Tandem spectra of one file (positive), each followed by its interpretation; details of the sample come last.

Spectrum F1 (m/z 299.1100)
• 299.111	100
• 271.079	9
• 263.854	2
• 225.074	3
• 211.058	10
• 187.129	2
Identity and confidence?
Assigned ions: 271.079 C10H16NaO7+, 225.074 C9H14NaO5+, 211.058 C8H12NaO5+. [M+Na]+ of C12H20O7, probably Triethyl citrate, CCOC(=O)CC(O)(CC(=O)OCC)C(=O)OCC. Elutes at 342 s.
Structure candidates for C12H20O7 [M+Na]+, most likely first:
  Triethyl citrate, CCOC(=O)CC(O)(CC(=O)OCC)C(=O)OCC: 0.73
  none of these: 0.27

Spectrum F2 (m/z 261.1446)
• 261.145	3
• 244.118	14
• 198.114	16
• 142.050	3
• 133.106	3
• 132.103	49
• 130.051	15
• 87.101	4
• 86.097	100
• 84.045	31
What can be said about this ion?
[M+H]+ of C11H20N2O5; a weak lead is 2-[[(4S)-4-amino-4-carboxybutanoyl]amino]hexanoic acid, CCCCC(NC(=O)CCC(N)C(=O)O)C(=O)O or something close to it. Elutes at 346 s.
Structure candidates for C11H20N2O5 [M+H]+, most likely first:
  gamma-Glutamylleucine, CC(C)CC(NC(=O)CCC(N)C(=O)O)C(=O)O: 0.30
  gamma-Glu-Ile, CCC(C)C(NC(=O)CCC(N)C(=O)O)C(=O)O: 0.15
  2-[[(4S)-4-amino-4-carboxybutanoyl]amino]hexanoic acid, CCCCC(NC(=O)CCC(N)C(=O)O)C(=O)O: 0.08
  none of these: 0.47

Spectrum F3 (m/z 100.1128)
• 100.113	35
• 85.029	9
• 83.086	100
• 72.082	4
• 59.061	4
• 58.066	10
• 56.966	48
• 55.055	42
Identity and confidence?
Assigned ions: 83.086 C6H11+, 58.066 C3H8N+, 55.055 C4H7+. [M+H]+ of C6H13N, probably Cyclohexylamine, NC1CCCCC1. Likely class: Organonitrogen compounds. Elutes at 352 s.
Structure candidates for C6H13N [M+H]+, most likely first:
  Cyclohexylamine, NC1CCCCC1: 0.81
  none of these: 0.19

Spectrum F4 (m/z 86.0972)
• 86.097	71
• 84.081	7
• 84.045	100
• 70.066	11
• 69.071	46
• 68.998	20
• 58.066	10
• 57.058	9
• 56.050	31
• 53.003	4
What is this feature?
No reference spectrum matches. No formula scored well. Mass differences fit NH3 to 69.071. By mass alone: 70.066 C4H8N+, 69.071 C5H9+, 56.050 C3H6N+. Elutes at 355 s.

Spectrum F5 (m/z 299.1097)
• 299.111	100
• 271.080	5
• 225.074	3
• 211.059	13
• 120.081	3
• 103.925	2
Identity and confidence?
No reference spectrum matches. No formula scored well. Mass differences fit C2H4 to 271.080. Elutes at 364 s.

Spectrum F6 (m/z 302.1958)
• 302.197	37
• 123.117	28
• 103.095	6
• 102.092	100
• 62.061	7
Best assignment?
Fragments: 123.117 C9H15+, 102.092 C5H12NO+. [M+H]+ of C15H27NO5; best candidate, uncertain: CC1(C)CC(OC(=O)CCC(=O)O)CC(C)(C)N1CCO. Elutes at 364 s.
Structure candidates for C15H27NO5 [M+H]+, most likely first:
  CC1(C)CC(OC(=O)CCC(=O)O)CC(C)(C)N1CCO: 0.66
  CC1(C)CC(O)CC(C)(C)N1CCOC(=O)CCC(=O)O: 0.05
  CCON1C(C)(C)CC(OC(=O)CCC(=O)O)CC1(C)C: 0.04
  CC(O)N1C(C)(C)CC(OC(=O)CCC(=O)O)CC1(C)C: 0.03
  none of these: 0.22

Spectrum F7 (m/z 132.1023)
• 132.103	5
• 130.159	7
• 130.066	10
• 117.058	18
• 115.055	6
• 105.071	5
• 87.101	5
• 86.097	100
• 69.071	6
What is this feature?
Peaks explained: 86.097 C5H12N+, 69.071 C5H9+. [M+H]+ of C6H13NO2; a weak lead is Isoleucine, CCC(C)C(N)C(=O)O or something close to it. Likely class: Carboxylic acids and derivatives. Elutes at 368 s.
Structure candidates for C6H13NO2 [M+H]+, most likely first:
  Isoleucine, CCC(C)C(N)C(=O)O: 0.63
  Leucine, CC(C)CC(N)C(=O)O: 0.05
  none of these: 0.32

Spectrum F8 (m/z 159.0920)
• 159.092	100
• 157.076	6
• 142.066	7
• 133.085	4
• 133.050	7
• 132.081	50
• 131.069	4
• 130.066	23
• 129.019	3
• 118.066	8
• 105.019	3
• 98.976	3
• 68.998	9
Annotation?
Fragments: 142.066 C10H8N+, 132.081 C9H10N+, 130.066 C9H8N+, 118.066 C8H8N+. Ion C10H11N2+, likely [M+H]+ of C10H10N2; structure open. Elutes at 370 s.
Structure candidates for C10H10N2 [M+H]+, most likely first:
  1,2,3,4-tetrahydropyrrolo[2,3-b]indole, c1ccc2c3c([nH]c2c1)NCC3: 0.38
  1,5-Naphthalenediamine, Nc1cccc2c(N)cccc12: 0.09
  2-(1H-indol-3-yl)ethanimine, N=CCc1c[nH]c2ccccc12: 0.04
  none of these: 0.49

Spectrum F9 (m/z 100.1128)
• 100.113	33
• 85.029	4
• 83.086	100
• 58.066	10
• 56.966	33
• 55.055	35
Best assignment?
Main product ions: 83.086 C6H11+, 58.066 C3H8N+, 55.055 C4H7+. [M+H]+ of C6H13N, probably Cyclohexylamine, NC1CCCCC1. Elutes at 373 s.
Structure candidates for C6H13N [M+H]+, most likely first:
  Cyclohexylamine, NC1CCCCC1: 0.79
  none of these: 0.21

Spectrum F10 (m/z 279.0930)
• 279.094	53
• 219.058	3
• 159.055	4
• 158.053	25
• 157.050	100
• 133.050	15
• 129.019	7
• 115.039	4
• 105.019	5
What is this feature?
Best ion formula, uncertain: C18H16OP+. Some main peaks are unassigned, so the spectrum may be mixed. Elutes at 374 s.

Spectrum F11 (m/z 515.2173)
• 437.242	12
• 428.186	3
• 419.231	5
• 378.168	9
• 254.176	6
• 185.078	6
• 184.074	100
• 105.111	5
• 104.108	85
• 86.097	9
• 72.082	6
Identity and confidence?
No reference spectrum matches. No formula scored well. By mass alone: 104.108 C5H14NO+, 86.097 C5H12N+, 72.082 C4H10N+. Elutes at 391 s.

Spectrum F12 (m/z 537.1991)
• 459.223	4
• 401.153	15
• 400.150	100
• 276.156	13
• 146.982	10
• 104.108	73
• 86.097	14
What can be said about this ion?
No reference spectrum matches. No formula scored well. By mass alone: 104.108 C5H14NO+, 86.097 C5H12N+. Elutes at 391 s.

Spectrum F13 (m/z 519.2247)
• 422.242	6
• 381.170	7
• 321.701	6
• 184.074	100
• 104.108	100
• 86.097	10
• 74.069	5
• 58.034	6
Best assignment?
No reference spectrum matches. No formula scored well. By mass alone: 104.108 C5H14NO+, 86.097 C5H12N+. Elutes at 392 s.

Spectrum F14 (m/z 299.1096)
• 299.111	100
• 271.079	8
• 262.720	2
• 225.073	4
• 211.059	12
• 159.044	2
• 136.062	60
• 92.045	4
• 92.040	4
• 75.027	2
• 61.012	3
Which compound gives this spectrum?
Composition C12H20NaO7+; not identified further. This scan alone may not settle the call. Elutes at 396 s.

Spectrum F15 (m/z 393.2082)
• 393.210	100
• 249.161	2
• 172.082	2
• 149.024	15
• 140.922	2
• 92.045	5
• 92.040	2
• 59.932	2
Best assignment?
Composition C16H34NaO9+; not identified further. This ion alone may not settle the call. Elutes at 396 s.

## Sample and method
Organism: Homo sapiens
Acquired on: Q Exactive
Study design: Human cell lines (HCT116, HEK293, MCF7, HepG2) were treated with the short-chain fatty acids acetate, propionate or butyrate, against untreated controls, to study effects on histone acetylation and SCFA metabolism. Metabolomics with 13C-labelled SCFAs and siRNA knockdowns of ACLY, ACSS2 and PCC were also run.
Material: cultured cells
Study: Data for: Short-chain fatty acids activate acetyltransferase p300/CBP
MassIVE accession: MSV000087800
